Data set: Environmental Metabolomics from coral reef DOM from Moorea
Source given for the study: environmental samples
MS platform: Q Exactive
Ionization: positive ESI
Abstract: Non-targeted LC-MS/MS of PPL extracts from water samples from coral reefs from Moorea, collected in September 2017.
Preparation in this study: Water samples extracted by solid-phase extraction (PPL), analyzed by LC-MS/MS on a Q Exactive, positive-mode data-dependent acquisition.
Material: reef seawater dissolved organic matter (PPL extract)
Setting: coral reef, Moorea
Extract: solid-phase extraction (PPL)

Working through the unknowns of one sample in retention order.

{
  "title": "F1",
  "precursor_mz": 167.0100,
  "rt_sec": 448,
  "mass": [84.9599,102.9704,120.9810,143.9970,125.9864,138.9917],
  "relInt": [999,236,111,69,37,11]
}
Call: Probably not a sample metabolite as such: calcium adduct ion, CaC3H8N2O2Na+.

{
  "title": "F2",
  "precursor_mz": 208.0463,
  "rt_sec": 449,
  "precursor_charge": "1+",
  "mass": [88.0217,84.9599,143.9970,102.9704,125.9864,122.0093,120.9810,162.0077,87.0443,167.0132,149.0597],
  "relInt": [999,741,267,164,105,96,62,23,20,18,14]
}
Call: Likely formula C7H13NO2S2 ([M+H]+, ion C7H14NO2S2+). Some main peaks are unassigned, so the spectrum may be mixed.

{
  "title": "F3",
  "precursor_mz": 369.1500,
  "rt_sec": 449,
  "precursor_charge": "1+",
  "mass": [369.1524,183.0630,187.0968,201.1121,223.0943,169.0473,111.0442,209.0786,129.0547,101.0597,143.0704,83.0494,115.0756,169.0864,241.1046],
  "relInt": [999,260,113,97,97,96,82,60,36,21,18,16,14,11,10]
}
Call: Fragments with one fitting formula: 143.0704 C7H11O3+, 129.0547 C6H9O3+, 115.0756 C6H11O2+, 111.0442 C6H7O2+, 101.0597 C5H9O2+, 83.0494 C5H7O+. No confident formula. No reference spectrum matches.

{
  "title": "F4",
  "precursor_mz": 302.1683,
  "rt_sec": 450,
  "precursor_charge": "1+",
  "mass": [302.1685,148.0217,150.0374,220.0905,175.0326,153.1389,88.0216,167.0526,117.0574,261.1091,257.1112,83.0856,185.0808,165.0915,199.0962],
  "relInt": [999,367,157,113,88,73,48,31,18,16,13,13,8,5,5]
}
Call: Tentative formulas, best first: C17H24N3S+ 0.36. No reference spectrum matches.

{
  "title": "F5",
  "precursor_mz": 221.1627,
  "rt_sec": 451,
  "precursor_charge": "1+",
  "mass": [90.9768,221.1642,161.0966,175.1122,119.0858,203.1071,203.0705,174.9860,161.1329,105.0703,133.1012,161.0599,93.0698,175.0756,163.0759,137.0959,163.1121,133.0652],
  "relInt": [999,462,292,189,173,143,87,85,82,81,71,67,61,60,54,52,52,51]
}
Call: Composition C11H22N2NaO+; not identified further. Another ion of the same compound would help confirm this. Some main peaks are unassigned, so the spectrum may be mixed.

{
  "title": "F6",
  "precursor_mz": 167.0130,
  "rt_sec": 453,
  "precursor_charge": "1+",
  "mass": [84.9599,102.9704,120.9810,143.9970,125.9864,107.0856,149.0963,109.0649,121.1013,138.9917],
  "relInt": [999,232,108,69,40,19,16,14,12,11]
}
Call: Reads as inorganic or metal-containing ion.

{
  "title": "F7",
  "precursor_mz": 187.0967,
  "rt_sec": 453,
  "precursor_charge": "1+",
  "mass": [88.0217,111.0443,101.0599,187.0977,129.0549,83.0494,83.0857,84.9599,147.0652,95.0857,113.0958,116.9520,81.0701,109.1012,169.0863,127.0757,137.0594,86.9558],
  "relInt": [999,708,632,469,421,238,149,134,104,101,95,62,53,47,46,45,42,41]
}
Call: Composition C9H15O4+; not identified further.
Ranked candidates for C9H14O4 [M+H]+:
  2-methyl-1,4-dioxecane-5,10-dione, CC1COC(=O)CCCCC(=O)O1 0.16
  6-oxo-6-prop-2-enoxyhexanoic acid, C=CCOC(=O)CCCCC(=O)O 0.06
  2-ethyl-1,3-dioxonane-4,9-dione, CCC1OC(=O)CCCCC(=O)O1 0.04
  1,5-dioxacycloundecane-6,11-dione, O=C1CCCCC(=O)OCCCO1 0.03
  something else 0.71
Fragment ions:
  187.0977: C9H15O4+ (precursor)
  169.0863: C9H13O3+ (H2O lost)
  147.0652: C6H11O4+ (C3H4 lost)
  137.0594: C8H9O2+ (CH6O2 lost)
  129.0549: C6H9O3+ (C3H6O lost)
  127.0757: C7H11O2+ (C2H4O2 lost)
  113.0958: C7H13O+ (C2H2O3 lost)
  111.0443: C6H7O2+ (C3H8O2 lost)
  109.1012: C8H13+ (CH2O4 lost)
  101.0599: C5H9O2+ (C4H6O2 lost)
  95.0857: C7H11+ (C2H4O4 lost)
  83.0857: C6H11+ (C3H4O4 lost)
  83.0494: C5H7O+ (C4H8O3 lost)
  81.0701: C6H9+ (C3H6O4 lost)

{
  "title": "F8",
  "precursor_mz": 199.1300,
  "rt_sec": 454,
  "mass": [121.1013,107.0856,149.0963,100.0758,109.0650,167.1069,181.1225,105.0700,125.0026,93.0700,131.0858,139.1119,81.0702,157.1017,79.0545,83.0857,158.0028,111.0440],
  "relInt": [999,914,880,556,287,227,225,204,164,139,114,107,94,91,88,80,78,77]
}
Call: No confident formula. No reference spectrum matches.

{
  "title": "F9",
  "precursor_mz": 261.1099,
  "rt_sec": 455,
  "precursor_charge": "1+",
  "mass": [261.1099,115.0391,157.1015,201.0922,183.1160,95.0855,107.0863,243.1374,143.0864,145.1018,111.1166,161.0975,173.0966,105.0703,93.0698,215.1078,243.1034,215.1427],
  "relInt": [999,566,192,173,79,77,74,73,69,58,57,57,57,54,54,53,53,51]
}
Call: Likely formula C13H18O4 ([M+Na]+, ion C13H18NaO4+). This scan alone may not settle the call.
Fragment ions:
  261.1099: C13H18NaO4+ (precursor)
  201.0922: C13H13O2+ (H5NaO2 lost)
  173.0966: C12H13O+ (CH5NaO3 lost)
  157.1015: C12H13+ (CH5NaO4 lost)
  145.1018: C11H13+ (C2H5NaO4 lost)
  143.0864: C11H11+ (C2H7NaO4 lost)
  115.0391: C5H7O3+ (C8H11NaO lost)
  111.1166: C8H15+ (C5H3NaO4 lost)
  107.0863: C8H11+ (C5H7NaO4 lost)
  105.0703: C8H9+ (C5H9NaO4 lost)
  95.0855: C7H11+ (C6H7NaO4 lost)
  93.0698: C7H9+ (C6H9NaO4 lost)

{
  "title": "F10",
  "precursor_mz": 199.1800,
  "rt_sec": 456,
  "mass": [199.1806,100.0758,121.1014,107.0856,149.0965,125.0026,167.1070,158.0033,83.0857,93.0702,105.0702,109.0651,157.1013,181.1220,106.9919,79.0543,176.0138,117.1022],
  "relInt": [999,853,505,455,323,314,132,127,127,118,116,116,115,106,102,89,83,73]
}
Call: Likely formula C11H22N2O ([M+H]+, ion C11H23N2O+).
Fragment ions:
  199.1806: C11H23N2O+ (precursor)
  121.1014: C9H13+ (C2H10N2O lost)
  117.1022: C5H13N2O+ (C6H10 lost)
  109.0651: C7H9O+ (C4H14N2 lost)
  107.0856: C8H11+ (C3H12N2O lost)
  105.0702: C8H9+ (C3H14N2O lost)
  100.0758: C5H10NO+ (C6H13N lost)
  93.0702: C7H9+ (C4H14N2O lost)
  83.0857: C6H11+ (C5H12N2O lost)
  79.0543: C6H7+ (C5H16N2O lost)

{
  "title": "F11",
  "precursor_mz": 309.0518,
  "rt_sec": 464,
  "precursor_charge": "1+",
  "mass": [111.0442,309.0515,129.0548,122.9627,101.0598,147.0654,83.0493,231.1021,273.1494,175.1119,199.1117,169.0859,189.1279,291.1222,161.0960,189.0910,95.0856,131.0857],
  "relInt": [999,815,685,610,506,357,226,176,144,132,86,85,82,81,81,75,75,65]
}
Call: Fragments with one fitting formula: 131.0857 C10H11+, 129.0548 C6H9O3+, 111.0442 C6H7O2+, 101.0598 C5H9O2+, 95.0856 C7H11+, 83.0493 C5H7O+. Tentative formulas, best first: C14H14O6P+ 0.26. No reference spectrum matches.

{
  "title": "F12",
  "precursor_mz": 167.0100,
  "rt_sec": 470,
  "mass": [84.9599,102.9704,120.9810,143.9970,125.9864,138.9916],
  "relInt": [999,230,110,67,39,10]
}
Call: Probably not a sample metabolite as such: calcium adduct ion, CaC3H8N2O2Na+.

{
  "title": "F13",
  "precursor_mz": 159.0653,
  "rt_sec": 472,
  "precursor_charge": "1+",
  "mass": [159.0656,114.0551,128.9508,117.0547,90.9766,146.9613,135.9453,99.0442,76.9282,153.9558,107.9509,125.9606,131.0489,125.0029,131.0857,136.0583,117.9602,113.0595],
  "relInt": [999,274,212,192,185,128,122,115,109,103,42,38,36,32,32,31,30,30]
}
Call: Composition C7H11O4+; not identified further. Possibly formed in the source.

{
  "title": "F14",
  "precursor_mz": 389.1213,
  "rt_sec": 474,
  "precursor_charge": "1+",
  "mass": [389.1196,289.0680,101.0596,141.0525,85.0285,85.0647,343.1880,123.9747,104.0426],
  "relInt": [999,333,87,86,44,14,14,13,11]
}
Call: Tentative composition C18H22NaO8+.
Ranked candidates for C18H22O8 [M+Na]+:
  bis(1-ethoxy-1-oxopropan-2-yl) benzene-1,2-dicarboxylate, CCOC(=O)C(C)OC(=O)c1ccccc1C(=O)OC(C)C(=O)OCC 0.11
  something else 0.89
Fragment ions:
  389.1196: C18H22NaO8+ (precursor)
  289.0680: C13H14NaO6+ (C5H8O2 lost)
  141.0525: C5H10NaO3+
  101.0596: C5H9O2+
  85.0647: C5H9O+
  85.0285: C4H5O2+

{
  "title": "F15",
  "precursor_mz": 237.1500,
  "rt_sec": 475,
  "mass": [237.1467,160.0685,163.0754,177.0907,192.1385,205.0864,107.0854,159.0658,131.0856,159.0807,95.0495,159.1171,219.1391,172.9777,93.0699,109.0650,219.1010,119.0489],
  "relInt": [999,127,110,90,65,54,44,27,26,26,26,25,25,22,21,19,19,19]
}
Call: Mass differences fit H2O to 219.1391. Fragments with one fitting formula: 159.1171 C12H15+, 131.0856 C10H11+, 109.0650 C7H9O+, 107.0854 C8H11+, 95.0495 C6H7O+, 93.0699 C7H9+. No confident formula. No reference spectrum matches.
